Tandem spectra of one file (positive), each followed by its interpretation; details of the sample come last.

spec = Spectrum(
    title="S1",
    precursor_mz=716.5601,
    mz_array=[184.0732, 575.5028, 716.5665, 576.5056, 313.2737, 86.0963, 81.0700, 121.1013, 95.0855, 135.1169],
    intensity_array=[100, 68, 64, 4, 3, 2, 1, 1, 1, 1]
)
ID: Candidate ion formulas, none certain: C47H74NO4+ (93% of fragment height). The spectrum may be mixed. Observed at 7.3 min. CE 21.

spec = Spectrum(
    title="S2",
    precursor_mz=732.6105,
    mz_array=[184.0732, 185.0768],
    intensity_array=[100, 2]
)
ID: The ion is C41H84N2O6P+. The selected precursor is its M+1 isotope peak. The spectrum may be mixed. Observed at 7.3 min. CE 21.

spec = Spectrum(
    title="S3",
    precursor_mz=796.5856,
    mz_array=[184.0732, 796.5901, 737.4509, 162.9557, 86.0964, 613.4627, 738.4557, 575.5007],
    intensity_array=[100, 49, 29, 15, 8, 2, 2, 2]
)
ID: Ion C45H83NO8P+, likely [M+H]+ of C45H82NO8P; structure open. The spectrum may be mixed. Observed at 7.3 min. CE 21.
Peak formulas, by exact mass: 796.5901 precursor | 184.0732 C5H15NO4P+ | 86.0964 C5H12N+

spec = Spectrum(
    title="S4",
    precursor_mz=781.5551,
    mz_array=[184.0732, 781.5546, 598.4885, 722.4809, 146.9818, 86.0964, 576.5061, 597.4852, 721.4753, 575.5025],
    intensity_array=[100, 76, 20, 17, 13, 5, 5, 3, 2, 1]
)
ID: The ion is C42H80NNaO8P+. Class: Glycerophospholipids. The selected precursor is its M+1 isotope peak. Observed at 7.3 min. CE 21.

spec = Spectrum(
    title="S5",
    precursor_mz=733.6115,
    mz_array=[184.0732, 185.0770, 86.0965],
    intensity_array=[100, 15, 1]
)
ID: Ion formula probably C41H84N2O6P+. The selected precursor is its M+2 isotope peak. The spectrum may be mixed. Observed at 7.3 min. CE 21.

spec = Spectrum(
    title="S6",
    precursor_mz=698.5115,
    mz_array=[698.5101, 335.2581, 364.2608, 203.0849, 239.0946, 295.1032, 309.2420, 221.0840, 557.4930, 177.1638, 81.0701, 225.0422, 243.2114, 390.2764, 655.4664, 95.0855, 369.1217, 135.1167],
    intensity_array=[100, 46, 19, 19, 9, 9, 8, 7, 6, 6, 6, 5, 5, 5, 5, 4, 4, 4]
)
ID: Ion C39H73NO7P+, likely [M+H]+ of C39H72NO7P; structure open. Observed at 7.3 min. CE 21.
Peak formulas, by exact mass: 698.5101 precursor | 557.4930 C37H65O3+ (loss of C2H8NO4P) | 390.2764 C20H41NO4P+ | 364.2608 C18H39NO4P+ | 335.2581 C21H35O3+ | 309.2420 C19H33O3+ | 243.2114 C18H27+ | 239.0946 C15H13NO2+• | 221.0840 C15H11NO+• | 203.0849 C16H11+ | 177.1638 C13H21+ | 135.1167 C10H15+ | 95.0855 C7H11+ | 81.0701 C6H9+

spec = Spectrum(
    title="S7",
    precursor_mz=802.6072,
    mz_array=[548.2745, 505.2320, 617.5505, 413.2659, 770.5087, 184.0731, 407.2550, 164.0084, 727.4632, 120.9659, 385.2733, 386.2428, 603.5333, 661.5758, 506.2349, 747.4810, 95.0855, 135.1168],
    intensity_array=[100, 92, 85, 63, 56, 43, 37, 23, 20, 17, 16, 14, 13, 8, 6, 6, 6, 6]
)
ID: No annotation. Observed at 7.3 min. CE 21.

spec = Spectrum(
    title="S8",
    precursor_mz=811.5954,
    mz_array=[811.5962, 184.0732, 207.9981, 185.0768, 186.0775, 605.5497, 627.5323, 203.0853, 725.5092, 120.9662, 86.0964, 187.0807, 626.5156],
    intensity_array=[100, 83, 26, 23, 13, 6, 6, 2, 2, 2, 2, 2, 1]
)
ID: Ion formula probably C45H84N2O8P+. Another ion of the same compound would help confirm this. Observed at 7.3 min. CE 21.
Peak formulas, by exact mass: 811.5962 precursor | 605.5497 C39H73O4+ | 184.0732 C5H15NO4P+

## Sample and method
Organism: Homo sapiens; human cytomegalovirus
Mass spectrometer: Thermo Orbitrap Exploris 240
Study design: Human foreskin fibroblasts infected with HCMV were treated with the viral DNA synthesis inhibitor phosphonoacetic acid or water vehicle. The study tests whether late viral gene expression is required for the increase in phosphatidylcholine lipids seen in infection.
Sample metadata: dose: 100 ug/mL; treatment: HCMV infection with phosphonoacetic acid; time: 72 hours post infection; method: positive mode, reversed phase C18; material: cultured primary fibroblast cells; strain: primary human foreskin fibroblasts (HFF)
Dataset: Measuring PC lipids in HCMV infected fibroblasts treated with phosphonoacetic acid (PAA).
